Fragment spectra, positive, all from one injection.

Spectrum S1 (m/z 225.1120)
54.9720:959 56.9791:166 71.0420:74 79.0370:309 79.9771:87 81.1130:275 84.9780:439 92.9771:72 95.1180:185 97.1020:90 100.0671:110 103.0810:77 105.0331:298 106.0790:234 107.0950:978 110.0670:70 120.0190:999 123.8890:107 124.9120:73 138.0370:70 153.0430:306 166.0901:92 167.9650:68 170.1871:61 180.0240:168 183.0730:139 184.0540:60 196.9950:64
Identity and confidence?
Composition C12H17O4+; not identified further. This scan alone may not settle the call. Some main peaks are unassigned, so the spectrum may be mixed. RT 33.5 min.

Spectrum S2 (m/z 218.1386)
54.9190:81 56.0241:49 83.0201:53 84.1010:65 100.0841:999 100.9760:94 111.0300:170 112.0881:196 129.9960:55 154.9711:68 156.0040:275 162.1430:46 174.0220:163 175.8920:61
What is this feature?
Best ion formula, uncertain: C10H20NO4+. Some main peaks are unassigned, so the spectrum may be mixed. RT 33.5 min.

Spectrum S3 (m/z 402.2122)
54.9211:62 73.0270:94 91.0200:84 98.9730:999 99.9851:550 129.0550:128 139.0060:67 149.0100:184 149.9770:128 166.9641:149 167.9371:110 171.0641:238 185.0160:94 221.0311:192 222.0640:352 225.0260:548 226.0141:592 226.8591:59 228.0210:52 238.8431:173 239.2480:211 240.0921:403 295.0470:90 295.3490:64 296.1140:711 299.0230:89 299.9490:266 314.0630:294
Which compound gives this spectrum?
Reads as siloxane background ion. This scan alone may not settle the call. RT 33.5 min.

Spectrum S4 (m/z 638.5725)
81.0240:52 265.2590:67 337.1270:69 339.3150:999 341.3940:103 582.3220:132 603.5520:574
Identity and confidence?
Best ion formula, uncertain: C39H76NO5+. This ion alone may not settle the call. RT 33.5 min.

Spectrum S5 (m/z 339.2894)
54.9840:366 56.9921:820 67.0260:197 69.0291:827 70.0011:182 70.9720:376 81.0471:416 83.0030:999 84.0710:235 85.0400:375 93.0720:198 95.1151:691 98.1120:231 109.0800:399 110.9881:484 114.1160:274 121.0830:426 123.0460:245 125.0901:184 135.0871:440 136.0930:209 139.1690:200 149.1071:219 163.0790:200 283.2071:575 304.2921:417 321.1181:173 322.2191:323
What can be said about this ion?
Unknown. RT 33.5 min.

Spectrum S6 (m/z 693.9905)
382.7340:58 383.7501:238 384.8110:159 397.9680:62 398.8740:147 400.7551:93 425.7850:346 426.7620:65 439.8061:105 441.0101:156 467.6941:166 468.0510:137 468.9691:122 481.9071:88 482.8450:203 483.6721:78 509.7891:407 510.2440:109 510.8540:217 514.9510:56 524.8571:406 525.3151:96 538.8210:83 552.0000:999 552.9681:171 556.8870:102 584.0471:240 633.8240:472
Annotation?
Reads as inorganic or metal-containing ion. RT 33.5 min.

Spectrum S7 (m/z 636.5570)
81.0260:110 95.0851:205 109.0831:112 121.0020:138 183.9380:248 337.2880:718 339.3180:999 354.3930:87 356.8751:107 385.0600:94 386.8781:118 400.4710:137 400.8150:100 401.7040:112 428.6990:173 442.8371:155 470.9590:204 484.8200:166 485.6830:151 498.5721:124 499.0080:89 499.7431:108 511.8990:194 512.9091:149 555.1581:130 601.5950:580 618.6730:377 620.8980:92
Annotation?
Best ion formula, uncertain: C39H74NO5+. Some main peaks are unassigned, so the spectrum may be mixed. RT 33.5 min.

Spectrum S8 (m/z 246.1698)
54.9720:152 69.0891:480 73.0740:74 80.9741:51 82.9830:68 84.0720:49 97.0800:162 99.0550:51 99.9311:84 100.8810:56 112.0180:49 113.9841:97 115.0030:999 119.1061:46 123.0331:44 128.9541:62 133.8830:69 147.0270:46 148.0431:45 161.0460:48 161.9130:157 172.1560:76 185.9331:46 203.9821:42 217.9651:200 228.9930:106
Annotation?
Best ion formula, uncertain: C12H24NO4+. RT 33.5 min.

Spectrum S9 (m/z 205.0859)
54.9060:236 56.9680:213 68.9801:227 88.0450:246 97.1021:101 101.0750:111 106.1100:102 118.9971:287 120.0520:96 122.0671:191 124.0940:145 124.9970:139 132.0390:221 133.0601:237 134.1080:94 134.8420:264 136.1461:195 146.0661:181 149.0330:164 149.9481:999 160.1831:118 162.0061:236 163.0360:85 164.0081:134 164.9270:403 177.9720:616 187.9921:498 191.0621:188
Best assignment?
Best ion formula, uncertain: C12H13O3+. Some main peaks are unassigned, so the spectrum may be mixed. RT 33.5 min.

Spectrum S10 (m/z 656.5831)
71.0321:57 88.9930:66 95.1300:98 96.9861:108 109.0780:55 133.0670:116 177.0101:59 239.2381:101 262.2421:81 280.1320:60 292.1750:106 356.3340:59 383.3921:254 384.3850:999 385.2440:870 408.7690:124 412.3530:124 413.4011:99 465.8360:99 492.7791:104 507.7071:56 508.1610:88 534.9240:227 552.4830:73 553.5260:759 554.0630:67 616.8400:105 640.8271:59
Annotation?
Composition C39H78NO6+; not identified further. This scan alone may not settle the call. RT 33.5 min.

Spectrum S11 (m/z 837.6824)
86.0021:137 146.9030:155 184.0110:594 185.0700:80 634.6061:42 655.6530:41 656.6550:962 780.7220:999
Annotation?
Composition C47H95N2NaO6P+; not identified further. This scan alone may not settle the call. RT 33.5 min.

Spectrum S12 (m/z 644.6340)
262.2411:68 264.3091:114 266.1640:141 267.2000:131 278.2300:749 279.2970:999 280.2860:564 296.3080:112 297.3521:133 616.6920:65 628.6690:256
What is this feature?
Composition C43H82NO2+; not identified further. This scan alone may not settle the call. Some main peaks are unassigned, so the spectrum may be mixed. RT 33.5 min.

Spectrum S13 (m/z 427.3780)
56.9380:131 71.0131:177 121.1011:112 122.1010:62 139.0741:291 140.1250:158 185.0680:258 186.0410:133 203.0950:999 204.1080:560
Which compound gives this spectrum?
Best ion formula, uncertain: C26H51O4+. Some main peaks are unassigned, so the spectrum may be mixed. RT 33.5 min.

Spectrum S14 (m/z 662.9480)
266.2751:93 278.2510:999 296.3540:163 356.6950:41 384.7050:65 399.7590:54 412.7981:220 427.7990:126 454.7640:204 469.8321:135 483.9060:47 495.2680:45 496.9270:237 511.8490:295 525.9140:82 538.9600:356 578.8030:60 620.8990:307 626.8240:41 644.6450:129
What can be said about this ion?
Reads as inorganic or metal-containing ion. RT 33.5 min.

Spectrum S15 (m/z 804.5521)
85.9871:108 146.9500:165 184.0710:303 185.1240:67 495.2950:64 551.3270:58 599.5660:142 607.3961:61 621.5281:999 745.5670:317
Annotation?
Composition C44H80NNaO8P+; not identified further. This scan alone may not settle the call. RT 33.5 min.

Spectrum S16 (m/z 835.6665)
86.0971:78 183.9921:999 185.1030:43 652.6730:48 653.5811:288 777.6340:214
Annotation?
A weak lead: SM 42:2;O2, C47H93N2O6P, [M+Na]+. RT 33.5 min.
Annotated peaks: 86.0971: C5H12N+

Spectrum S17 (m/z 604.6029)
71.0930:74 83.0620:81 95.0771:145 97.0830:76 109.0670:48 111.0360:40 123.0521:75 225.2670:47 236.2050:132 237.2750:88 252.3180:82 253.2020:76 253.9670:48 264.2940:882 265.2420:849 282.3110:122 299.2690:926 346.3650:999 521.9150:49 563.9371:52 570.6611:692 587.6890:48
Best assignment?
Composition C40H78NO2+; not identified further. This scan alone may not settle the call. Some main peaks are unassigned, so the spectrum may be mixed. RT 33.5 min.

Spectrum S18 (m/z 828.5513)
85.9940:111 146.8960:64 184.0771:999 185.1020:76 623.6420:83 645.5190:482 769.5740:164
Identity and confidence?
Best ion formula, uncertain: C46H80NNaO8P+. This ion alone may not settle the call. RT 33.5 min.

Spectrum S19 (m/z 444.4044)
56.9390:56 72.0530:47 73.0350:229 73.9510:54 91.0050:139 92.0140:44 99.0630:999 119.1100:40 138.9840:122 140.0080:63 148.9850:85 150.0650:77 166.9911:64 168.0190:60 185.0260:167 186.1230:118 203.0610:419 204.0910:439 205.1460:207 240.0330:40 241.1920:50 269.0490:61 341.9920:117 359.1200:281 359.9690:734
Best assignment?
Best ion formula, uncertain: C26H54NO4+. Some main peaks are unassigned, so the spectrum may be mixed. RT 33.6 min.

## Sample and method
Species: Homo sapiens
MS platform: Orbitrap Eclipse
Preparation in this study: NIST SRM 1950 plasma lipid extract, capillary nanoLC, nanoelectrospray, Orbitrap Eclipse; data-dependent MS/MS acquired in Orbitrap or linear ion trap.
Method: MS/MS in quadrupole linear ion trap
Material: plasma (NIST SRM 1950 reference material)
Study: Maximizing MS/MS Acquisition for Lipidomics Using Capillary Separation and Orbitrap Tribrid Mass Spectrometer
